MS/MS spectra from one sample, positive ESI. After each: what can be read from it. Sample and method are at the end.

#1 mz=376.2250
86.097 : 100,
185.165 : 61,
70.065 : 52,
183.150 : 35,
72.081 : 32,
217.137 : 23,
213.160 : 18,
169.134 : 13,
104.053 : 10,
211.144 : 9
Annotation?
Likely formula C20H29N3O4 ([M+H]+, ion C20H30N3O4+). Elutes at 167 s.
Peaks:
- 70.065: C4H8N+
- 72.081: C4H10N+
- 86.097: C5H12N+
- 169.134: C9H17N2O+
- 183.150: C10H19N2O+
- 185.165: C10H21N2O+
- 211.144: C11H19N2O2+
- 213.160: C11H21N2O2+

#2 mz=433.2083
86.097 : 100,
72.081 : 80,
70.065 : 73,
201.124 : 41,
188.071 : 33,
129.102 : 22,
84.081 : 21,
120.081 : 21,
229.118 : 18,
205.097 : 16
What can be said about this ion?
[M+H]+ of C21H28N4O6; a weak lead is CC(C)C(N)C(=O)NC(CCC(=O)O)C(=O)NC(Cc1c[nH]c2ccccc12)C(=O)O or something close to it. Likely class: Polypeptides. Elutes at 159 s.
Structure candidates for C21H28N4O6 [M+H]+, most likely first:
- 34% CC(C)C(N)C(=O)NC(CCC(=O)O)C(=O)NC(Cc1c[nH]c2ccccc12)C(=O)O
- 7% CC(C)C(NC(=O)C(N)CCC(=O)O)C(=O)NC(Cc1c[nH]c2ccccc12)C(=O)O
- 59% none of these
Peaks:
- 70.065: C4H8N+
- 72.081: C4H10N+
- 84.081: C5H10N+
- 86.097: C5H12N+
- 120.081: C8H10N+
- 129.102: C6H13N2O+
- 188.071: C11H10NO2+
- 201.124: C9H17N2O3+
- 205.097: C11H13N2O2+
- 229.118: C10H17N2O4+

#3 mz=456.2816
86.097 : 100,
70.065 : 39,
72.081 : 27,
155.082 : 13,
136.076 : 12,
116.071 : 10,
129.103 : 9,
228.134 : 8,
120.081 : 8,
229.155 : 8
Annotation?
Likely formula C21H37N5O6 ([M+H]+, ion C21H38N5O6+). Elutes at 163 s.
Peaks:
- 70.065: C4H8N+
- 72.081: C4H10N+
- 86.097: C5H12N+
- 116.071: C5H10NO2+
- 120.081: C8H10N+
- 129.103: C6H13N2O+
- 136.076: C8H10NO+
- 155.082: C7H11N2O2+
- 228.134: C10H18N3O3+
- 229.155: C11H21N2O3+

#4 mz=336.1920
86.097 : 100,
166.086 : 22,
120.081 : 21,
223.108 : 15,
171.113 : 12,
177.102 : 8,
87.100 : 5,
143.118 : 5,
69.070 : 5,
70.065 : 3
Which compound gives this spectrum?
[M+H]+ of C17H25N3O4; a weak lead is Ile-Gly-Phe, CCC(C)C(N)C(=O)NCC(=O)NC(Cc1ccccc1)C(=O)O or something close to it. Likely class: Polypeptides. Elutes at 158 s.
Structure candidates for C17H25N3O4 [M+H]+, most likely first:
- 61% Ile-Gly-Phe, CCC(C)C(N)C(=O)NCC(=O)NC(Cc1ccccc1)C(=O)O
- 15% Leu-Gly-Phe, CC(C)CC(N)C(=O)NCC(=O)NC(Cc1ccccc1)C(=O)O
- 24% none of these
Peaks:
- 69.070: C5H9+
- 86.097: C5H12N+
- 120.081: C8H10N+
- 143.118: C7H15N2O+
- 166.086: C9H12NO2+
- 171.113: C8H15N2O2+
- 177.102: C10H13N2O+
- 223.108: C11H15N2O3+

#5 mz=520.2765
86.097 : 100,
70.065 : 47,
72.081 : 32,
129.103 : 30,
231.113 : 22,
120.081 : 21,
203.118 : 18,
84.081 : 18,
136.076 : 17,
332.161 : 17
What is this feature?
Best ion formula, uncertain: C25H38N5O7+. This spectrum alone may not be enough to confirm it. Elutes at 165 s.
Peaks:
- 70.065: C4H8N+
- 72.081: C4H10N+
- 84.081: C5H10N+
- 86.097: C5H12N+
- 120.081: C8H10N+
- 129.103: C6H13N2O+
- 136.076: C8H10NO+
- 203.118: C12H15N2O+
- 231.113: C13H15N2O2+
- 332.161: C17H22N3O4+

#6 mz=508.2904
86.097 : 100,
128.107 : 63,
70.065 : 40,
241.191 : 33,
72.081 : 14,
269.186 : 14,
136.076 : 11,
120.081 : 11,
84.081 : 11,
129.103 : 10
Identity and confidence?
Fragments with one fitting formula: 136.076 C8H10NO+, 129.103 C6H13N2O+, 128.107 C7H14NO+, 120.081 C8H10N+, 86.097 C5H12N+, 84.081 C5H10N+, 72.081 C4H10N+, 70.065 C4H8N+. Commonly read as 86.097 (leucine or isoleucine immonium), 70.065 (proline immonium), though other structures fit. Elutes at 162 s.

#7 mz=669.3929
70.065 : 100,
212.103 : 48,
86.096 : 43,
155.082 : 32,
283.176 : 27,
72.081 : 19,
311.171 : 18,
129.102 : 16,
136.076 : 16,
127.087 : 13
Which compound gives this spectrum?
Fragments with one fitting formula: 155.082 C7H11N2O2+, 136.076 C8H10NO+, 129.102 C6H13N2O+, 127.087 C6H11N2O+, 86.096 C5H12N+, 72.081 C4H10N+, 70.065 C4H8N+. Commonly read as 136.076 (tyrosine immonium), 86.096 (leucine or isoleucine immonium), 70.065 (proline immonium), though other structures fit. Elutes at 159 s.

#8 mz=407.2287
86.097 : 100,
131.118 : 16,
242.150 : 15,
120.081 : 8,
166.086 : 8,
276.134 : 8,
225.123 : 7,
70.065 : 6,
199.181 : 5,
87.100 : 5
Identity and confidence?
[M+H]+ of C20H30N4O5; a weak lead is Leu-Gln-Phe, CC(C)CC(N)C(=O)NC(CCC(N)=O)C(=O)NC(Cc1ccccc1)C(=O)O or something close to it. Likely class: Polypeptides. Elutes at 159 s.
Structure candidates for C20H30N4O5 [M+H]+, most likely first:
- 30% Ile-Gln-Phe, CCC(C)C(N)C(=O)NC(CCC(N)=O)C(=O)NC(Cc1ccccc1)C(=O)O
- 11% Leu-Gln-Phe, CC(C)CC(N)C(=O)NC(CCC(N)=O)C(=O)NC(Cc1ccccc1)C(=O)O
- 59% none of these
Peaks:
- 70.065: C4H8N+
- 86.097: C5H12N+
- 120.081: C8H10N+
- 131.118: C6H15N2O+
- 166.086: C9H12NO2+
- 199.181: C11H23N2O+
- 225.123: C11H17N2O3+
- 242.150: C11H20N3O3+
- 276.134: C14H18N3O3+

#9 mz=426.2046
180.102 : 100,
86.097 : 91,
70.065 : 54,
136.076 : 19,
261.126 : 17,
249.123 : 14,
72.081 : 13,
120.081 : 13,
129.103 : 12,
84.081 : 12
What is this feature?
Likely formula C20H31N3O5S ([M+H]+, ion C20H32N3O5S+). Elutes at 161 s.
Peaks:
- 70.065: C4H8N+
- 72.081: C4H10N+
- 84.081: C5H10N+
- 86.097: C5H12N+
- 120.081: C8H10N+
- 129.103: C6H13N2O+
- 136.076: C8H10NO+
- 180.102: C10H14NO2+
- 249.123: C13H17N2O3+

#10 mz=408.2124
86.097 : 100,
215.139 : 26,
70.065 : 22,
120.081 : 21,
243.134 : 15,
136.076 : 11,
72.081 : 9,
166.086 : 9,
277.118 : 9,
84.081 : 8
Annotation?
[M+H]+ of C20H29N3O6; a weak lead is Glu-Ile-Phe, CCC(C)C(NC(=O)C(N)CCC(=O)O)C(=O)NC(Cc1ccccc1)C(=O)O or something close to it. Likely class: Polypeptides. Elutes at 164 s.
Structure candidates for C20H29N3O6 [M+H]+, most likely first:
- 10% Glu-Phe-Ile, CCC(C)C(NC(=O)C(Cc1ccccc1)NC(=O)C(N)CCC(=O)O)C(=O)O
- 7% Glu-Ile-Phe, CCC(C)C(NC(=O)C(N)CCC(=O)O)C(=O)NC(Cc1ccccc1)C(=O)O
- 83% none of these
Peaks:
- 70.065: C4H8N+
- 72.081: C4H10N+
- 84.081: C5H10N+
- 86.097: C5H12N+
- 120.081: C8H10N+
- 136.076: C8H10NO+
- 166.086: C9H12NO2+
- 215.139: C10H19N2O3+
- 243.134: C11H19N2O4+
- 277.118: C14H17N2O4+

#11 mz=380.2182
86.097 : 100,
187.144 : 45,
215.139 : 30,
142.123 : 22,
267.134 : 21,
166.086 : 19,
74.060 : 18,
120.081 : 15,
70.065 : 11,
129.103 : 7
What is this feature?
[M+H]+ of C19H29N3O5; a weak lead is Ile-Thr-Phe, CCC(C)C(N)C(=O)NC(C(=O)NC(Cc1ccccc1)C(=O)O)C(C)O or something close to it. Likely class: Polypeptides. Elutes at 161 s.
Structure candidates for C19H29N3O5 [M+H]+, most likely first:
- 57% Ile-Thr-Phe, CCC(C)C(N)C(=O)NC(C(=O)NC(Cc1ccccc1)C(=O)O)C(C)O
- 8% Leu-Thr-Phe, CC(C)CC(N)C(=O)NC(C(=O)NC(Cc1ccccc1)C(=O)O)C(C)O
- 35% none of these
Peaks:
- 70.065: C4H8N+
- 74.060: C3H8NO+
- 86.097: C5H12N+
- 120.081: C8H10N+
- 129.103: C6H13N2O+
- 142.123: C8H16NO+
- 166.086: C9H12NO2+
- 187.144: C9H19N2O2+
- 215.139: C10H19N2O3+
- 267.134: C13H19N2O4+

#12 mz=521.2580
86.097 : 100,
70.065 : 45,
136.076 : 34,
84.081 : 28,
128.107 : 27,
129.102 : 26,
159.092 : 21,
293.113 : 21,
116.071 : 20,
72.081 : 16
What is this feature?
Likely formula C25H36N4O8 ([M+H]+, ion C25H37N4O8+). A better scan would help confirm this. Elutes at 162 s.
Structure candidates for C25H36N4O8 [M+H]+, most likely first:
- 6% CCC(C)C(NC(=O)C(CCC(=O)O)NC(=O)C(N)Cc1ccc(O)cc1)C(=O)N1CCCC1C(=O)O (in silico)
- 5% CC(C)CC(NC(=O)C(CCC(=O)O)NC(=O)C(N)Cc1ccc(O)cc1)C(=O)N1CCCC1C(=O)O (in silico)
- 89% none of these
Peaks:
- 70.065: C4H8N+
- 72.081: C4H10N+
- 84.081: C5H10N+
- 86.097: C5H12N+
- 116.071: C5H10NO2+
- 128.107: C7H14NO+
- 129.102: C6H13N2O+
- 136.076: C8H10NO+
- 159.092: C10H11N2+
- 293.113: C14H17N2O5+

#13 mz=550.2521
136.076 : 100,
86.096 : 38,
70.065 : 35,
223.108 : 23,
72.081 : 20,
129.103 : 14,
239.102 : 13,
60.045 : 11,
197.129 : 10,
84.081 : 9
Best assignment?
Best ion formula, uncertain: C25H36N5O9+. Likely class: Polypeptides. A better scan would help confirm this. Elutes at 158 s.
Peaks:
- 60.045: C2H6NO+
- 70.065: C4H8N+
- 72.081: C4H10N+
- 84.081: C5H10N+
- 86.096: C5H12N+
- 129.103: C6H13N2O+
- 136.076: C8H10NO+
- 197.129: C10H17N2O2+
- 223.108: C11H15N2O3+
- 239.102: C11H15N2O4+

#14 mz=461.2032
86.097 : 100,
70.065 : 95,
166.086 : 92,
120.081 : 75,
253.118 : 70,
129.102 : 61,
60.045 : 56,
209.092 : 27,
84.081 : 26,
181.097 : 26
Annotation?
Likely formula C22H28N4O7 ([M+H]+, ion C22H29N4O7+). Elutes at 164 s.
Peaks:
- 60.045: C2H6NO+
- 70.065: C4H8N+
- 84.081: C5H10N+
- 86.097: C5H12N+
- 120.081: C8H10N+
- 129.102: C6H13N2O+
- 166.086: C9H12NO2+
- 181.097: C9H13N2O2+
- 209.092: C10H13N2O3+
- 253.118: C12H17N2O4+

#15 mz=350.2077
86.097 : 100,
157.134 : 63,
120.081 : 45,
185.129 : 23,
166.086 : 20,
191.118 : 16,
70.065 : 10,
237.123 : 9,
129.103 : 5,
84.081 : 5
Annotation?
Likely formula C18H27N3O4 ([M+H]+, ion C18H28N3O4+). Likely class: Polypeptides. Elutes at 162 s.
Structure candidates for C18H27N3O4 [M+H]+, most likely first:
- 8% Ala-Ile-Phe, CCC(C)C(NC(=O)C(C)N)C(=O)NC(Cc1ccccc1)C(=O)O
- 5% Leu-Ala-Phe, CC(C)CC(N)C(=O)NC(C)C(=O)NC(Cc1ccccc1)C(=O)O
- 87% none of these
Peaks:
- 70.065: C4H8N+
- 84.081: C5H10N+
- 86.097: C5H12N+
- 120.081: C8H10N+
- 129.103: C6H13N2O+
- 157.134: C8H17N2O+
- 166.086: C9H12NO2+
- 185.129: C9H17N2O2+
- 191.118: C11H15N2O+
- 237.123: C12H17N2O3+

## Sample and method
Organism or sample type: Prevotella bivia
Mass spectrometer: Q Exactive
Preparation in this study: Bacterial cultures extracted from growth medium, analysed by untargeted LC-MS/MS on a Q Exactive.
Strain: G000262545 | Prevotella bivia A02
Time: 72 h
Treatment: bile acids added
Material: bacterial culture
Data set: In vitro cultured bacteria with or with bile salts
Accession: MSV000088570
